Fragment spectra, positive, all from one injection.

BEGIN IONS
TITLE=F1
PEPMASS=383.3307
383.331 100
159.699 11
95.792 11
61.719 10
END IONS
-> Ion formula probably C27H43O+. A better scan would help confirm this. RT 26.3 min. Energy setting: 30.

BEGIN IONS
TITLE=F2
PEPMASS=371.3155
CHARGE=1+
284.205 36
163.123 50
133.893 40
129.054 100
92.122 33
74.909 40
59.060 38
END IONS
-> Composition C22H43O4+; not identified further. A better scan would help confirm this. Much of the strong signal is not assigned to this ion. RT 26.3 min. Energy setting: 30.

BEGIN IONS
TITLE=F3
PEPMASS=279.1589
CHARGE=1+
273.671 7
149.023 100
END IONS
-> Composition C16H23O4+; not identified further. A better scan would help confirm this. RT 26.3 min. Energy setting: 30.
Peaks:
  149.023 = C8H5O3+ (C8H18O lost)
Ranked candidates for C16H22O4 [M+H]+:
  Dibutyl phthalate, CCCCOC(=O)c1ccccc1C(=O)OCCCC 23%
  Diisobutyl phthalate, CC(C)COC(=O)c1ccccc1C(=O)OCC(C)C 4%
  Octyl hydrogen phthalate, CCCCCCCCOC(=O)c1ccccc1C(=O)O 4%
  other 69%

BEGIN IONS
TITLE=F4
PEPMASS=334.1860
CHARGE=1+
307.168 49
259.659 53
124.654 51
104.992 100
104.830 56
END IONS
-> Composition C15H28NO7+; not identified further. A better scan would help confirm this. Much of the strong signal is not assigned to this ion. The spectrum may be mixed. RT 26.3 min. Energy setting: 30.

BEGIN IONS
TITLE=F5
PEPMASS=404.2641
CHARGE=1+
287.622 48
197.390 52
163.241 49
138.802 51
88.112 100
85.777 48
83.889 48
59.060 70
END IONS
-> Ion formula probably C20H38NO7+. This ion alone may not settle the call. Much of the strong signal is not assigned to this ion. RT 26.3 min. Energy setting: 30.

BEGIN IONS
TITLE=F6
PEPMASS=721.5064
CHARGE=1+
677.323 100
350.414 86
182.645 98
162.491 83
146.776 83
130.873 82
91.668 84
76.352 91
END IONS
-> Ion formula probably C36H74NaO12+. This ion alone may not settle the call. Much of the strong signal is not assigned to this ion. RT 26.3 min. Energy setting: 30.

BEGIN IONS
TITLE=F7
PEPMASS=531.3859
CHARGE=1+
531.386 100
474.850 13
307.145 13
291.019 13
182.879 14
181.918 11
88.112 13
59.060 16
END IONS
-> Composition C27H56NaO8+; not identified further. This ion alone may not settle the call. RT 26.3 min. Energy setting: 30.

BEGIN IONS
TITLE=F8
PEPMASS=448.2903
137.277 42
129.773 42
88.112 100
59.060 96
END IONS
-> Composition C22H42NO8+; not identified further. A better scan would help confirm this. Much of the strong signal is not assigned to this ion. RT 26.3 min. Energy setting: 30.

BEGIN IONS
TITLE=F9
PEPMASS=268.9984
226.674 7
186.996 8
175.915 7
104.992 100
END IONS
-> Probably not a sample metabolite as such: salt cluster ion, C6H9O6Na4+. A better scan would help confirm this. RT 26.3 min. Energy setting: 30.

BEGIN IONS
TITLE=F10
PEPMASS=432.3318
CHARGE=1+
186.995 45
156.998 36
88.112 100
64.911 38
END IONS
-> Composition C23H46NO6+; not identified further. A better scan would help confirm this. Much of the strong signal is not assigned to this ion. The spectrum may be mixed. RT 26.3 min. Energy setting: 30.

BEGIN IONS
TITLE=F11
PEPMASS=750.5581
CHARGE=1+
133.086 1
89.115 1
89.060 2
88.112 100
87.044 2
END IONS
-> Small ions: 88.112 C5H14N+. Formula candidates: C47H77NO4P+, score 0.32. RT 26.3 min. Energy setting: 30.

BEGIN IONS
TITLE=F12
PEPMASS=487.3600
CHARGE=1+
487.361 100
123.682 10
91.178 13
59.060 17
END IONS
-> Composition C25H52NaO7+; not identified further. This ion alone may not settle the call. RT 26.3 min. Energy setting: 30.

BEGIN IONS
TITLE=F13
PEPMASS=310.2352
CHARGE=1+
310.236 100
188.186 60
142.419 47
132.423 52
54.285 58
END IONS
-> Composition C16H33NNaO3+; not identified further. This ion alone may not settle the call. Much of the strong signal is not assigned to this ion. RT 26.3 min. Energy setting: 30.

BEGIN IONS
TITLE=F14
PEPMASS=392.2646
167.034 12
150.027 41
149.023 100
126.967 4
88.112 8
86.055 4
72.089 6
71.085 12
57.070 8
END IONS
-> Ion formula probably C19H38NO7+. This spectrum alone may not be enough to confirm it. The spectrum may be mixed. RT 26.3 min. Energy setting: 30.
Peaks:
  167.034 = C8H7O4+
  149.023 = C8H5O3+
  71.085 = C5H11+
  57.070 = C4H9+

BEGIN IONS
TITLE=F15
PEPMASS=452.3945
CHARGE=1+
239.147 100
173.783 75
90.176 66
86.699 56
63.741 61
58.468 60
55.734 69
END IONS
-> Ion formula probably C24H54NO6+. A better scan would help confirm this. Much of the strong signal is not assigned to this ion. RT 26.3 min. Energy setting: 30.

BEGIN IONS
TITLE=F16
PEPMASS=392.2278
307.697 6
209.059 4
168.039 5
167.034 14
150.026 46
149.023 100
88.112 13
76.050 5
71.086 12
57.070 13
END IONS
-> Ion formula probably C18H34NO8+. This spectrum alone may not be enough to confirm it. The spectrum may be mixed. RT 26.3 min. Energy setting: 30.
Peaks:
  209.059 = C14H9O2+ (C4H25NO6 lost)
  167.034 = C8H7O4+
  149.023 = C8H5O3+
  71.086 = C5H11+
  57.070 = C4H9+

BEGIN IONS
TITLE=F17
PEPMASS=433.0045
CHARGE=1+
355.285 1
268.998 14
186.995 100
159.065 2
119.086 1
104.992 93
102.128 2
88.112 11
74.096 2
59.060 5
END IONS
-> Probably not a sample metabolite as such: salt cluster ion, C10H15O10Na6+. RT 26.3 min. Energy setting: 30.

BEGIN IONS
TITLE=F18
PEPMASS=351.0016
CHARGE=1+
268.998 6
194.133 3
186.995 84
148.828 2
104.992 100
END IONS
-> Probably not a sample metabolite as such: salt cluster ion, C8H12O8Na5+. RT 26.3 min. Energy setting: 30.

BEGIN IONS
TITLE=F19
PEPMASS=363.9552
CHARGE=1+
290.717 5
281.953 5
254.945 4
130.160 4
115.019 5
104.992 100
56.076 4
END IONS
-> Probably not a sample metabolite as such: salt cluster ion, C6H11NO8PNa3K+. A better scan would help confirm this. RT 26.3 min. Energy setting: 30.

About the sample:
Mass spectrometer: Thermo Orbitrap ID-X Tribrid
Run type: pooled QC
Method: positive mode lipidomics, C18
Run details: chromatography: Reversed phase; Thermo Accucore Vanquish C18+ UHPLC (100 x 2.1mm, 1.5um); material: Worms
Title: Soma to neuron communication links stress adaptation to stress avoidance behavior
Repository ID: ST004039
